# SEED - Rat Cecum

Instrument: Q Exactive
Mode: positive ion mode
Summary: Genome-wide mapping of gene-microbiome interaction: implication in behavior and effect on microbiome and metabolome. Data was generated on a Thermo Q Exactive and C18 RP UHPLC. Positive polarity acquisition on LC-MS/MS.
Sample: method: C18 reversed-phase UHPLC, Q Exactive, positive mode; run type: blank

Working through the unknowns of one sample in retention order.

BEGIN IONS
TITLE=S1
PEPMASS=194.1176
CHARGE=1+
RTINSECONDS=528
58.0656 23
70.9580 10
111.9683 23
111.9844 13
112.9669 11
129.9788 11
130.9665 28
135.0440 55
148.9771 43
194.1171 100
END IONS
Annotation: C11H16NO2+; most likely C11H16NO2 as [M]+. No structure assigned.

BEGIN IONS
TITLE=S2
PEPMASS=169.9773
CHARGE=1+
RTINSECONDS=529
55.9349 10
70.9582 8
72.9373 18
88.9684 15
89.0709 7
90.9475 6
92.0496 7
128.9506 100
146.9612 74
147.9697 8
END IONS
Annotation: Reads as inorganic or metal-containing ion. Estimated probability 0.80.

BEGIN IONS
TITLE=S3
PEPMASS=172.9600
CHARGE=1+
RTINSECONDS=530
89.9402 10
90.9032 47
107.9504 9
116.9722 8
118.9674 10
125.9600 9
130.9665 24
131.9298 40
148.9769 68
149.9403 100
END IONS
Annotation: Reads as inorganic or metal-containing ion. Estimated probability 0.80.

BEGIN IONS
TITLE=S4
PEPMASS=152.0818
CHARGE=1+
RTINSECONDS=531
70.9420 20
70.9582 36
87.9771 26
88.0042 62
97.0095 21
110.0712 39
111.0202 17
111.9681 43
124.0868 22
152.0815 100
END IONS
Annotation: Best ion formula, uncertain: C7H10N3O+.

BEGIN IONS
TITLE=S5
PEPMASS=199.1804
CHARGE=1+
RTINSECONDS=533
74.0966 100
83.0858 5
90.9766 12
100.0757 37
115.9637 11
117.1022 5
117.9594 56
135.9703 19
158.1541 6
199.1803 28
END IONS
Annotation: C11H23N2O+; most likely C11H22N2O as [M+H]+. No structure assigned. Class: Organic carbonic acids and derivatives. Estimated probability 0.76.
Possible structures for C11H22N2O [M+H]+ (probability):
  3-cyclohexyl-1,1-diethylurea, CCN(CC)C(=O)NC1CCCCC1 (49%)
  none of these (51%)
Peak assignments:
  199.1803: precursor
  158.1541: C9H20NO+ (loss of C2H3N)
  117.1022: C5H13N2O+ (loss of C6H10)
  100.0757: C5H10NO+ (loss of C6H13N)
  83.0858: C6H11+ (loss of C5H12N2O)
  74.0966: C4H12N+ (loss of C7H11NO)

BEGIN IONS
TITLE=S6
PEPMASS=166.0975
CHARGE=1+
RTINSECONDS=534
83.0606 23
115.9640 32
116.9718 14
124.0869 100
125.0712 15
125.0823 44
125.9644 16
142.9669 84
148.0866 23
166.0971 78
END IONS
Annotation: C8H12N3O+; most likely C8H11N3O as [M+H]+. No structure assigned.

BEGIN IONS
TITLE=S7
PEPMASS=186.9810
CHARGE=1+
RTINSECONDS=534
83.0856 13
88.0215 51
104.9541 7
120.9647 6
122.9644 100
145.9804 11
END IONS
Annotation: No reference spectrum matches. No formula scored well. Neutral losses: CH2O2 + H2O to 122.9644.

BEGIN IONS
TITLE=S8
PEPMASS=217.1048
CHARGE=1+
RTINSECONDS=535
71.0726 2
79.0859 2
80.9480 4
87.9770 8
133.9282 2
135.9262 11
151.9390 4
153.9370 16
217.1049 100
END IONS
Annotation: Reads as inorganic or metal-containing ion. Estimated probability 0.80.

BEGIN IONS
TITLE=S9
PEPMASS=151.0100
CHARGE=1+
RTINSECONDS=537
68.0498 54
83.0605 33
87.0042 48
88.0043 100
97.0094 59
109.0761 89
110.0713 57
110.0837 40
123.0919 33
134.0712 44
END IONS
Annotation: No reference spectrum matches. No formula scored well.

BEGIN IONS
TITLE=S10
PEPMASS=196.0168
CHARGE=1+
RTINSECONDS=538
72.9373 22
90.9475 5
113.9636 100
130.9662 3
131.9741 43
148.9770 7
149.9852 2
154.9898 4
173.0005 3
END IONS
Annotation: Reads as inorganic or metal-containing ion. Estimated probability 0.80.

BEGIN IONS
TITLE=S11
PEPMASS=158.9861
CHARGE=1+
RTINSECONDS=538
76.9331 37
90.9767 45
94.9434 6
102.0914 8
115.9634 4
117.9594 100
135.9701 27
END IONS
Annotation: Reads as inorganic or metal-containing ion. Estimated probability 0.80.

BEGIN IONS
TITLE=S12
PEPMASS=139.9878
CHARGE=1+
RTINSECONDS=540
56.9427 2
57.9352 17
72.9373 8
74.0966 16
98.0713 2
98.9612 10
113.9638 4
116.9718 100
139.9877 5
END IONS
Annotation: Reads as nickel adduct ion (NiC4H6N2+). Estimated probability 0.60.

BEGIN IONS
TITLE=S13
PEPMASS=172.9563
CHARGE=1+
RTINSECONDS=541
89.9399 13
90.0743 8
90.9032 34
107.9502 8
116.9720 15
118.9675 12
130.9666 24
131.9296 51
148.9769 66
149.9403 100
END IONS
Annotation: Reads as inorganic or metal-containing ion. Estimated probability 0.80.

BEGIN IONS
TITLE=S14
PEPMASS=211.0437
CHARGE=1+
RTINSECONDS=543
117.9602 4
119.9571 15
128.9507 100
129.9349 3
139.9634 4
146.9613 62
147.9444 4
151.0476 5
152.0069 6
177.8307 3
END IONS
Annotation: Reads as inorganic or metal-containing ion. Estimated probability 0.80.

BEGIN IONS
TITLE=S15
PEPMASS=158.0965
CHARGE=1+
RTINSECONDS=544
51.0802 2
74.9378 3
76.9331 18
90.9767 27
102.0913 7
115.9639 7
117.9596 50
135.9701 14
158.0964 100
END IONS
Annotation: Reads as inorganic or metal-containing ion. Estimated probability 0.80.

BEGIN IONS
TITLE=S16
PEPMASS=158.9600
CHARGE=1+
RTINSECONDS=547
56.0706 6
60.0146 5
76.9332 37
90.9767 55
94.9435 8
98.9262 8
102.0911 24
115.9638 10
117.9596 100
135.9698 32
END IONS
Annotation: Reads as inorganic or metal-containing ion. Estimated probability 0.80.

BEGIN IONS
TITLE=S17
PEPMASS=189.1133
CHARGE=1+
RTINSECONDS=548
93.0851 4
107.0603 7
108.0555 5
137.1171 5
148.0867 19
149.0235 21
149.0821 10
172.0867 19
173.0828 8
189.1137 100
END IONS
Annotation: Composition C10H13N4+; not identified further. Estimated probability 0.99.
Peak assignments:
  189.1137: precursor
  173.0828: C9H9N4+ (loss of CH4)
  172.0867: C10H10N3+ (loss of NH3)
  149.0821: C7H9N4+ (loss of C3H4)
  148.0867: C8H10N3+ (loss of C2H3N)
  108.0555: C5H6N3+ (loss of C5H7N)
  107.0603: C6H7N2+ (loss of C4H6N2)

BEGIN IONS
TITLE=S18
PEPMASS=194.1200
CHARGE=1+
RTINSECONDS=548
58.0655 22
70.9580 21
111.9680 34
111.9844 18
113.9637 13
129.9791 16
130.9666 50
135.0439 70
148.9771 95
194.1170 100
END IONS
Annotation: C11H16NO2+; most likely C11H15NO2 as [M+H]+. No structure assigned. Much of the strong signal is not assigned to this ion.

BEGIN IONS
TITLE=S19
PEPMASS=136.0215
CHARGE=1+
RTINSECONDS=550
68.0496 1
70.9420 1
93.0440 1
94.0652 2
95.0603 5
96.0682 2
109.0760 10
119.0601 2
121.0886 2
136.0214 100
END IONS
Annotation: Best ion formula, uncertain: C7H6NS+.

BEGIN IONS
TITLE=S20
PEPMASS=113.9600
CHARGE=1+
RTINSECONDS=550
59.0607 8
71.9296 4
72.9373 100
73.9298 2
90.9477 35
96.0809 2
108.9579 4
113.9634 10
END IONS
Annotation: Reads as inorganic or metal-containing ion. Estimated probability 0.80.

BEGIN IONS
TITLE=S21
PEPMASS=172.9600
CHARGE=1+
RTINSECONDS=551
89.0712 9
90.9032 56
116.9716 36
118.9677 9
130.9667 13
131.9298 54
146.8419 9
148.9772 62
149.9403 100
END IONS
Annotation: Reads as inorganic or metal-containing ion. Estimated probability 0.80.

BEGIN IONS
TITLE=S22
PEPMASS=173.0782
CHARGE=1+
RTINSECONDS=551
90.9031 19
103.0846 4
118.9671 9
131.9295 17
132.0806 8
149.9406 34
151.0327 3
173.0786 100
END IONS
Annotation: Reads as inorganic or metal-containing ion. Estimated probability 0.80.

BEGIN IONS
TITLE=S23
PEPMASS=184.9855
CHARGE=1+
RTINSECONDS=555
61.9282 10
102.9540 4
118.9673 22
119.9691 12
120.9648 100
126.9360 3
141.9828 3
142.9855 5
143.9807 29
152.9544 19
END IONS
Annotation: Reads as inorganic or metal-containing ion. Estimated probability 0.80.

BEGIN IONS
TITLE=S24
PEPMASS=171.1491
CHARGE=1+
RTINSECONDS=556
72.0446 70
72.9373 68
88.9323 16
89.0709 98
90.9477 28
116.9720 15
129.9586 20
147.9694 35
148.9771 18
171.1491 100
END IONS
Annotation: [M+H]+ of C9H18N2O; best candidate, uncertain: 3-Cyclohexyl-1,1-dimethylurea, CN(C)C(=O)NC1CCCCC1.

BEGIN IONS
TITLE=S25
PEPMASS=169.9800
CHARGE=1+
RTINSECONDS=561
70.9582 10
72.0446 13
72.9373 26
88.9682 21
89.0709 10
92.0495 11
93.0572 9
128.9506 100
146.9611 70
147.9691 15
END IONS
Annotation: Reads as inorganic or metal-containing ion. Estimated probability 0.80.

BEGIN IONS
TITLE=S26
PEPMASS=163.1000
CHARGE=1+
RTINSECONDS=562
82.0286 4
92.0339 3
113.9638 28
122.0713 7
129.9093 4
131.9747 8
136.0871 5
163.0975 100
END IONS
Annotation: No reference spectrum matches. No formula scored well.

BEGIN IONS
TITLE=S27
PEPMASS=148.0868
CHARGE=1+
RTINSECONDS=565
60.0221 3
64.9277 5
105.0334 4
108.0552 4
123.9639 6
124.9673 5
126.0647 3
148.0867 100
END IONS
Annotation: Composition C8H10N3+; not identified further. This scan alone may not settle the call.

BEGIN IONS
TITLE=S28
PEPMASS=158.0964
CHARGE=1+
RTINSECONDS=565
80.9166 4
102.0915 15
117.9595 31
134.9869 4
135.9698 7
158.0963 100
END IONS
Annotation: Best ion formula, uncertain: C11H12N+.

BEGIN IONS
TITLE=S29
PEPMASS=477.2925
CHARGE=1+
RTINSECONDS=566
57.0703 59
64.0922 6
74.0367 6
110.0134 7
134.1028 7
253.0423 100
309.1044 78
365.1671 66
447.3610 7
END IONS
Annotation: Best ion formula, uncertain: C28H43FO3P+. Estimated probability 0.62.
Possible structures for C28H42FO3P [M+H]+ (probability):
  CC(C)(C)c1ccc(OP(=O)(F)Oc2ccc(C(C)(C)C)cc2C(C)(C)C)c(C(C)(C)C)c1 (49%)
  none of these (51%)
Peak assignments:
  365.1671: C20H27FO3P+ (loss of C8H16)
  309.1044: C16H19FO3P+ (loss of C12H24)
  57.0703: C4H9+

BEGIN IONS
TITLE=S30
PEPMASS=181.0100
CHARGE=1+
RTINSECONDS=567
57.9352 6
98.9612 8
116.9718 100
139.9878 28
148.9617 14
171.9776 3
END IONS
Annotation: Reads as inorganic or metal-containing ion. Estimated probability 0.80.

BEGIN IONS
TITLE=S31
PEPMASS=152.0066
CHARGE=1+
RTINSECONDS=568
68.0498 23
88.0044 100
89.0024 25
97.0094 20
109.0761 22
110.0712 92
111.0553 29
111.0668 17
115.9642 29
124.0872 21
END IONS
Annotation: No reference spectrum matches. No formula scored well.

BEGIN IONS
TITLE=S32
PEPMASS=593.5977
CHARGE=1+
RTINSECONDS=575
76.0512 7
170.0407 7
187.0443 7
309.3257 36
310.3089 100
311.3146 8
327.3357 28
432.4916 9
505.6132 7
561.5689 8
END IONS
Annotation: Best ion formula, uncertain: C38H77N2O2+. The call may need more than this one scan. Estimated probability 0.76.
Possible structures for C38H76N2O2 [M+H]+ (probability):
  CCCCCCCCCCCCCCCCCC(=O)NCCNC(=O)CCCCCCCCCCCCCCCCC (47%)
  none of these (53%)
Peak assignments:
  561.5689: C37H73N2O+ (loss of CH4O)
  327.3357: C20H43N2O+
  310.3089: C20H40NO+
  309.3257: C20H41N2+

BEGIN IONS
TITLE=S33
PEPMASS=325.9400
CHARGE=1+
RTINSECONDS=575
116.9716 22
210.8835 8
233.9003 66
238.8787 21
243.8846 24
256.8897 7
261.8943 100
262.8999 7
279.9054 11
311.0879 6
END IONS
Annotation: Reads as inorganic or metal-containing ion. Estimated probability 0.80.

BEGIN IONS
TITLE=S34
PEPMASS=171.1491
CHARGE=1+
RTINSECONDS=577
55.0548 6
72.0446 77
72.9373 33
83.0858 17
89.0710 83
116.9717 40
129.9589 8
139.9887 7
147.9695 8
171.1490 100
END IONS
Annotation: [M+H]+ of C9H18N2O; best candidate, uncertain: 3-Cyclohexyl-1,1-dimethylurea, CN(C)C(=O)NC1CCCCC1. Estimated probability 0.58.
Possible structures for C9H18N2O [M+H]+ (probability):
  3-Cyclohexyl-1,1-dimethylurea, CN(C)C(=O)NC1CCCCC1 (58%)
  none of these (42%)
Peak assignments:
  171.1490: precursor
  89.0710: C3H9N2O+ (loss of C6H10)
  83.0858: C6H11+ (loss of C3H8N2O)
  72.0446: C3H6NO+ (loss of C6H13N)
  55.0548: C4H7+ (loss of C5H12N2O)
